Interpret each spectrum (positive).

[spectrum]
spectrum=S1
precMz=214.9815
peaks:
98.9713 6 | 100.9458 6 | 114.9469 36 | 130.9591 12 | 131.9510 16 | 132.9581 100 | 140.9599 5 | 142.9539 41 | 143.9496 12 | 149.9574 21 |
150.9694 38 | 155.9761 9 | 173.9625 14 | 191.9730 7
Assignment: Reads as inorganic or metal-containing ion. Eluted at 4 s.

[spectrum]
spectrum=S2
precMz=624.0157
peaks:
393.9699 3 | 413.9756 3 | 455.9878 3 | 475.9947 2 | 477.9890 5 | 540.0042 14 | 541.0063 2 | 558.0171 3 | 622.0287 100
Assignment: Reads as inorganic or metal-containing ion. A better scan would help confirm this. Eluted at 5 s.

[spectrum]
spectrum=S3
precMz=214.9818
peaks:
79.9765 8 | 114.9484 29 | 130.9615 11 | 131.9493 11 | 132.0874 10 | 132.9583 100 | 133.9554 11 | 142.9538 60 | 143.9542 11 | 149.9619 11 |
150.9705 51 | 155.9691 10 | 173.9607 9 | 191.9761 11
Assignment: Reads as inorganic or metal-containing ion. Eluted at 6 s.

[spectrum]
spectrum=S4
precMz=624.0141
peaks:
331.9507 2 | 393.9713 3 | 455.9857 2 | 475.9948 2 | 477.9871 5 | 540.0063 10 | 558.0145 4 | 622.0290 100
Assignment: Reads as inorganic or metal-containing ion. A better scan would help confirm this. Eluted at 6 s.

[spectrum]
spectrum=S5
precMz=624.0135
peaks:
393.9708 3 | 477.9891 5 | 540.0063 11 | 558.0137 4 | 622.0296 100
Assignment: Reads as inorganic or metal-containing ion. A better scan would help confirm this. Eluted at 8 s.

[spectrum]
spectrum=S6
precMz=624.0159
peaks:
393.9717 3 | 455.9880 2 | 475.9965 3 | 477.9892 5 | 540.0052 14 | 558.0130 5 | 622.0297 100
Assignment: Reads as inorganic or metal-containing ion. A better scan would help confirm this. Eluted at 9 s.

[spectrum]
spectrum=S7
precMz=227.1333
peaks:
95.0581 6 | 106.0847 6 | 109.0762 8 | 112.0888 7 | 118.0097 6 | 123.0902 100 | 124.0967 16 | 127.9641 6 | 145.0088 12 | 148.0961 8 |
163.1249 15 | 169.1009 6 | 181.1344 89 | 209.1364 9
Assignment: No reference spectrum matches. No formula scored well. Low-mass fragments fit 148.0961 C6H14NO3+, 106.0847 C4H12NO2+. Eluted at 33 s.

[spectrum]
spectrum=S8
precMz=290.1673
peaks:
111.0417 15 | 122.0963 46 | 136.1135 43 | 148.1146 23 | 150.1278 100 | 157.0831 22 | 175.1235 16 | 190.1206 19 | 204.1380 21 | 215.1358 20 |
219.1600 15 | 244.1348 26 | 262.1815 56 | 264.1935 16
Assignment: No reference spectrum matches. No formula scored well. Mass differences fit C2H5NO2 to 215.1358. Low-mass fragments fit 136.1135 C9H14N+. Eluted at 49 s.

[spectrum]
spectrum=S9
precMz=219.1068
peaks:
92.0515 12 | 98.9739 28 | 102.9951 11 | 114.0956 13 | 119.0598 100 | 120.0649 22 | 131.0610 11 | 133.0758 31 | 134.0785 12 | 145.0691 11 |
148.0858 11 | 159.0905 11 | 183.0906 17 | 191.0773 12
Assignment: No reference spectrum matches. No formula scored well. Mass differences fit C2H4 to 191.0773. Eluted at 55 s.

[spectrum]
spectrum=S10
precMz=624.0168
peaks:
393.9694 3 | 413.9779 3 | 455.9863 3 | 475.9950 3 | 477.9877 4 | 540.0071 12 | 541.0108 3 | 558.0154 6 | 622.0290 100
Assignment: Reads as inorganic or metal-containing ion. A better scan would help confirm this. Eluted at 72 s.

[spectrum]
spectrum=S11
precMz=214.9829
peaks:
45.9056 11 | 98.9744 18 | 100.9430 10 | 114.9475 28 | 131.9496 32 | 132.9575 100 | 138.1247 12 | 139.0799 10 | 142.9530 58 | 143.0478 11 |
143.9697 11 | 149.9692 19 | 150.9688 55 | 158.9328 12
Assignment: Reads as inorganic or metal-containing ion. A better scan would help confirm this. Eluted at 76 s.

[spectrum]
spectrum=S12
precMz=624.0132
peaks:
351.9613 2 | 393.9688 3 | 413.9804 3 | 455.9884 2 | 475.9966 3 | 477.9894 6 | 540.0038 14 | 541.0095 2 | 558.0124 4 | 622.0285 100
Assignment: Reads as inorganic or metal-containing ion. A better scan would help confirm this. Eluted at 76 s.

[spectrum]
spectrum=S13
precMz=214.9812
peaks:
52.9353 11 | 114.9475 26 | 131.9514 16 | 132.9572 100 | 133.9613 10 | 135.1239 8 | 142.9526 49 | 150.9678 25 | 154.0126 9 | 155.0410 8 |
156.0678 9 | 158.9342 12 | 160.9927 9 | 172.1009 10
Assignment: Reads as inorganic or metal-containing ion. A better scan would help confirm this. Eluted at 77 s.

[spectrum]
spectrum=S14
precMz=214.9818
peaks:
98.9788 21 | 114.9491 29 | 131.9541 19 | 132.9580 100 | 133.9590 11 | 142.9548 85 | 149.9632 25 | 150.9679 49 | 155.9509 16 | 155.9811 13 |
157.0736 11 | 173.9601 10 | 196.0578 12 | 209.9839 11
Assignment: Reads as inorganic or metal-containing ion. A better scan would help confirm this. Eluted at 79 s.

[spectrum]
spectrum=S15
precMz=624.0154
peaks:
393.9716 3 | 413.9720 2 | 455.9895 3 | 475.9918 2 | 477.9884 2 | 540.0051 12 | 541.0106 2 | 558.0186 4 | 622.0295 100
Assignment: Reads as inorganic or metal-containing ion. A better scan would help confirm this. Eluted at 79 s.

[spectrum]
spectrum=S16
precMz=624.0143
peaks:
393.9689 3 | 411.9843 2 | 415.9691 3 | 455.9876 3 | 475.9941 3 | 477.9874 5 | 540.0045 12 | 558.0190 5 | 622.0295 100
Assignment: Reads as inorganic or metal-containing ion. A better scan would help confirm this. Eluted at 80 s.

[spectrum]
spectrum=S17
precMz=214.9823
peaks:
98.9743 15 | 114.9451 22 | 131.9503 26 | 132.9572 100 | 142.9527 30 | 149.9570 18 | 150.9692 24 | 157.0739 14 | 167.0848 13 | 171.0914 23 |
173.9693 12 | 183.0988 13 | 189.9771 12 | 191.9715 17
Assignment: Reads as inorganic or metal-containing ion. A better scan would help confirm this. Eluted at 80 s.

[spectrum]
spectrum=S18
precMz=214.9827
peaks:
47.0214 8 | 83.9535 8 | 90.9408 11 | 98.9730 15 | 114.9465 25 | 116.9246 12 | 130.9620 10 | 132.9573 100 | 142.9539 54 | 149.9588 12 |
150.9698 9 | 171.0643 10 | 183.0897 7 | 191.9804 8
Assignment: Reads as inorganic or metal-containing ion. Eluted at 82 s.

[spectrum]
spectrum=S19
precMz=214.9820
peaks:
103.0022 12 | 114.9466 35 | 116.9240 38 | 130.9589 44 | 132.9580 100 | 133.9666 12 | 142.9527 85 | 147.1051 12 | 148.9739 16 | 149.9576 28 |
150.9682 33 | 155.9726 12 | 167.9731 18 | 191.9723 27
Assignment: Reads as inorganic or metal-containing ion. Eluted at 88 s.

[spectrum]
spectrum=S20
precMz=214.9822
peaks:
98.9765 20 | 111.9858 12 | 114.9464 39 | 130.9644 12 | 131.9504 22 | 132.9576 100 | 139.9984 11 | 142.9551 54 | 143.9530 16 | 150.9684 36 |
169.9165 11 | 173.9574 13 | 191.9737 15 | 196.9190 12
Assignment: Reads as inorganic or metal-containing ion. Eluted at 92 s.

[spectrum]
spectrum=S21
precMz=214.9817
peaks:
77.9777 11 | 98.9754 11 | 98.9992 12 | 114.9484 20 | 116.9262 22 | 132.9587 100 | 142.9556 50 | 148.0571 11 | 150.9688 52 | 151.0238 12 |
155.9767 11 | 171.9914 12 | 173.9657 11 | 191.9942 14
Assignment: Reads as inorganic or metal-containing ion. Eluted at 95 s.

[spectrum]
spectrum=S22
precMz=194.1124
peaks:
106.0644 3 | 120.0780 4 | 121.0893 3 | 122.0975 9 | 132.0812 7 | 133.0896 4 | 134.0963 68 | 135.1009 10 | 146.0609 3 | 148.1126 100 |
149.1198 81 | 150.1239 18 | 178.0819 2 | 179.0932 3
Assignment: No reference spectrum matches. No formula scored well. Eluted at 138 s.

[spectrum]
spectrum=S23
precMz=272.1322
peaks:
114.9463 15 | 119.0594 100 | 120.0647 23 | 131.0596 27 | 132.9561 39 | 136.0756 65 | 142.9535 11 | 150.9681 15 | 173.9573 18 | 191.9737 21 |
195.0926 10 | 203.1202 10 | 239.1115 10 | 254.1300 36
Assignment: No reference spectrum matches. No formula scored well. Eluted at 152 s.

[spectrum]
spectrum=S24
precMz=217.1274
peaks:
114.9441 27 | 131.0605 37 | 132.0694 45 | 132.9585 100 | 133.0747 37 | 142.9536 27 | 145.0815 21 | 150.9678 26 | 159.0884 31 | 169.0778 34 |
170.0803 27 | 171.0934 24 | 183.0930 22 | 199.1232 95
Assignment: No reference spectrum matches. No formula scored well. Eluted at 154 s.

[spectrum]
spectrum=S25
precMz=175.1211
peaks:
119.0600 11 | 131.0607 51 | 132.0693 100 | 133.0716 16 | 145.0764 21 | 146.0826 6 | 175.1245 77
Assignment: Fragment formulas: 145.0764 C9H9N2+, 131.0607 C8H7N2+, 119.0600 C7H7N2+. Likely 2-Butyl-1H-benzimidazole, CCCCc1nc2ccccc2[nH]1 (C11H14N2, [M+H]+). Class: Benzimidazoles. Eluted at 166 s.
Candidates for C11H14N2 [M+H]+, with the chance of each: 0.81 2-Butyl-1H-benzimidazole, CCCCc1nc2ccccc2[nH]1 | 0.19 other

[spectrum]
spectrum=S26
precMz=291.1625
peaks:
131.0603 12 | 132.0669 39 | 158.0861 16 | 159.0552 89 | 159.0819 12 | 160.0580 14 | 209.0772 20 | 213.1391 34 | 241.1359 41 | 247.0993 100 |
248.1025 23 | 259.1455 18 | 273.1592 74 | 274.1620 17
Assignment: Tentative composition C18H19N4+. A better scan would help confirm this. Much of the strong signal is not assigned to this ion. Eluted at 226 s.

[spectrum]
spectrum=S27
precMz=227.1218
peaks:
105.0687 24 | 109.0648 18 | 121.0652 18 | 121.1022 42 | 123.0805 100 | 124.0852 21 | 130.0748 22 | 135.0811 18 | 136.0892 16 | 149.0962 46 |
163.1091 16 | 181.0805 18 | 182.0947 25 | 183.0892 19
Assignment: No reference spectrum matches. No formula scored well. Mass differences fit C2H6O to 181.0805. Low-mass fragments fit 121.1022 C9H13+. Eluted at 247 s.

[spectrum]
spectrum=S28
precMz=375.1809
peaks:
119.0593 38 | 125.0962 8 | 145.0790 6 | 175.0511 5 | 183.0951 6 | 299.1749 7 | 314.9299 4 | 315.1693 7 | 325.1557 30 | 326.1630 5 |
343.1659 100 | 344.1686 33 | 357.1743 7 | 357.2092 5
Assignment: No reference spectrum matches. Ranked ion formulas (unconfirmed): C20H28N2O3P+ (90% of fragment height). Eluted at 269 s.

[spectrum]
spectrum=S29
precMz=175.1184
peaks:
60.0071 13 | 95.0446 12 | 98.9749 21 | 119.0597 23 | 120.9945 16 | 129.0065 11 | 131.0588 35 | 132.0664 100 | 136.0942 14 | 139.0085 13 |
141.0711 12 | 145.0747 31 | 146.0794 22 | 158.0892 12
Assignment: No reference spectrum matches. No formula scored well. Low-mass fragments fit 146.0794 C6H12NO3+. Eluted at 270 s.

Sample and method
Mass spectrometer: impact
This injection: material: sea spray aerosol; extract: aerosol headspace collection; method: injection 10 uL
Title: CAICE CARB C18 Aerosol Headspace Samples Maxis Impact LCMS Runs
